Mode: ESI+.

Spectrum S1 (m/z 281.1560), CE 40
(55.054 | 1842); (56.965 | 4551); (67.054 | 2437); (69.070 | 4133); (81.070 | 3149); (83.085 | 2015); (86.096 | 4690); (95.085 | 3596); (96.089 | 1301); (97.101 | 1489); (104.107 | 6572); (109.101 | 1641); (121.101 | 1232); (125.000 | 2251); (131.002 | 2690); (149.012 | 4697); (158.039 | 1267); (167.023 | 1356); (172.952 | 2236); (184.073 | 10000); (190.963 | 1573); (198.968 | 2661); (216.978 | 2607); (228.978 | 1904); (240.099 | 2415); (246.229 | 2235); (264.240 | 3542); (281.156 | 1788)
By mass alone: 121.101 C9H13+, 109.101 C8H13+, 97.101 C7H13+, 95.085 C7H11+, 83.085 C6H11+, 81.070 C6H9+, 69.070 C5H9+, 67.054 C5H7+, 55.054 C4H7+. The spectrum may be mixed. RT = 580 s

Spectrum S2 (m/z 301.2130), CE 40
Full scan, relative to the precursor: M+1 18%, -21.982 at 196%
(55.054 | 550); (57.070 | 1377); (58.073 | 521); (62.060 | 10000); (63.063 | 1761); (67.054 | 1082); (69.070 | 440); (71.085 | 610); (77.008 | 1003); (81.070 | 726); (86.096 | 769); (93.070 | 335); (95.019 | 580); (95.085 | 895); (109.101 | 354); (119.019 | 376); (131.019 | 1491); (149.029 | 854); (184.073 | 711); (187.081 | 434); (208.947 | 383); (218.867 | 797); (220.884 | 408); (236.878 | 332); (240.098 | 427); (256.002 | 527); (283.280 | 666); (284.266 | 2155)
Composition C18H30NaO2+; not identified further. Another ion of the same compound would help confirm this. RT = 579 s

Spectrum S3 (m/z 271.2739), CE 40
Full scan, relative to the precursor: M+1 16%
(55.055 | 1288) = C4H7+; (57.070 | 9189) = C4H9+; (63.982 | 815); (67.054 | 2035) = C5H7+; (69.070 | 1204) = C5H9+; (71.086 | 10000) = C5H11+; (75.964 | 902); (81.070 | 2893) = C6H9+ loss of C10H26N2O; (83.085 | 1580) = C6H11+ loss of C10H24N2O; (84.977 | 945); (85.101 | 934) = C6H13+ loss of C10H22N2O; (95.085 | 2053) = C7H11+ loss of C9H24N2O; (105.070 | 941) = C8H9+ loss of C8H26N2O; (107.085 | 1061) = C8H11+ loss of C8H24N2O; (109.101 | 1091) = C8H13+ loss of C8H22N2O; (119.086 | 1499) = C9H11+ loss of C7H24N2O; (123.117 | 924) = C9H15+ loss of C7H20N2O; (135.117 | 1301) = C10H15+ loss of C6H20N2O; (145.101 | 1154); (159.117 | 1379); (159.149 | 2661) = C8H19N2O+ loss of C8H16; (170.142 | 963); (198.221 | 2302) = C13H28N+ loss of C3H7NO; (199.135 | 856); (257.968 | 869); (271.277 | 1072) = C16H35N2O+ precursor
Tentative composition C16H35N2O+. Estimated probability 0.52. RT = 581 s.
Candidates for C16H34N2O [M+H]+, with the chance of each: N,N-dioctylnitrous amide, CCCCCCCCN(CCCCCCCC)N=O, p=5%; hexadecanehydrazide, CCCCCCCCCCCCCCCC(=O)NN, p=4%; pentadecylurea, CCCCCCCCCCCCCCCNC(N)=O, p=3%; not listed, p=88%

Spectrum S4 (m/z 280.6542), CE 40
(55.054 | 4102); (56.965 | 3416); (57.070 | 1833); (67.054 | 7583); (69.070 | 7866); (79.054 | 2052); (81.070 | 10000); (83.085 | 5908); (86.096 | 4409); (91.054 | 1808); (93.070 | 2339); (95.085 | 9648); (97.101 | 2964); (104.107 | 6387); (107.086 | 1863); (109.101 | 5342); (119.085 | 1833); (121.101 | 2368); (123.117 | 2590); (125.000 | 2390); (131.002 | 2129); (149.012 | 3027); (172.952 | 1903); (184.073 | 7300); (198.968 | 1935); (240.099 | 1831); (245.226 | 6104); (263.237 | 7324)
Reads as multiply charged ion. Another ion of the same compound would help confirm this. Estimated probability 0.90. The spectrum may be mixed. RT = 580 s

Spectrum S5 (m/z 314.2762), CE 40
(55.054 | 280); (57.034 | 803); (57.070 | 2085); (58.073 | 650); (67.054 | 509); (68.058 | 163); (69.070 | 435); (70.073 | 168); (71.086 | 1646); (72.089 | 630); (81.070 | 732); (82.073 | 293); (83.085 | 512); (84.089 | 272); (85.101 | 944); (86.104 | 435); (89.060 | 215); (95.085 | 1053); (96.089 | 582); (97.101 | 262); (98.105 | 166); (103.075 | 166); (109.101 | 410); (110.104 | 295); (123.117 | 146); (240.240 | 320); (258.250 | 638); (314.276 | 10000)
Likely the lipid MG 16:0 (C19H38O4, [M+H-H2O]+). What was isolated is the M+1 isotope of that ion. Estimated probability 0.76. The spectrum may be mixed. RT = 582 s

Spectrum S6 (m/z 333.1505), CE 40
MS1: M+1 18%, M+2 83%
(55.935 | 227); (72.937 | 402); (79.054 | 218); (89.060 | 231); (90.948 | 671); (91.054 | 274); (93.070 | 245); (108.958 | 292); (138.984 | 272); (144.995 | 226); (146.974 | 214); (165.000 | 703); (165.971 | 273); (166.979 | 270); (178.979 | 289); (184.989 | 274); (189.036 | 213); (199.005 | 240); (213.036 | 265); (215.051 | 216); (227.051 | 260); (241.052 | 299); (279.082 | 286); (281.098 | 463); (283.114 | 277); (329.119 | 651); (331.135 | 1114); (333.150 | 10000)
By mass alone: 93.070 C7H9+, 91.054 C7H7+, 89.060 C4H9O2+, 79.054 C6H7+. Often a marker: 91.054 (benzyl or tropylium), 89.060 (polyethylene glycol unit); isomers are possible. RT = 579 s

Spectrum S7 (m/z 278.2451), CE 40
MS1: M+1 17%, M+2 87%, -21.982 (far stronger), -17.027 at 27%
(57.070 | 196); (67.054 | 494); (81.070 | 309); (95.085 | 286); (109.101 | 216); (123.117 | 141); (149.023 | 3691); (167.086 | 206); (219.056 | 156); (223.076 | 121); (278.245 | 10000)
Composition C16H33NNaO+; not identified further. Another ion of the same compound would help confirm this. RT = 580 s

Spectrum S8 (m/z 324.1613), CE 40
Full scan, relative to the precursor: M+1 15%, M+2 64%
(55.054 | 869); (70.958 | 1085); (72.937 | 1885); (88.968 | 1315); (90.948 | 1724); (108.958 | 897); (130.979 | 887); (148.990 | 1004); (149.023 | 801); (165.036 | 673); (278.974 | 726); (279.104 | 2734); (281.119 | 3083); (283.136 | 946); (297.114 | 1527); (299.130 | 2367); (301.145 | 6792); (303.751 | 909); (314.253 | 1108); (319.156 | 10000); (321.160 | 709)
Neutral losses: C2H7N to 279.104. By mass alone: 55.054 C4H7+. RT = 580 s

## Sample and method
Sample origin: Homo sapiens
Acquired on: Thermo Q Exactive HF-X Orbitrap
Sample: material: monocytes (cultured cells); treatment: beta-glucan; method: reversed phase C18, positive mode; chromatography: Reversed phase; ACQUITY UPLC BEH C18 (100 x 2.1mm,1.7um); sample source: Cultured cells
Study: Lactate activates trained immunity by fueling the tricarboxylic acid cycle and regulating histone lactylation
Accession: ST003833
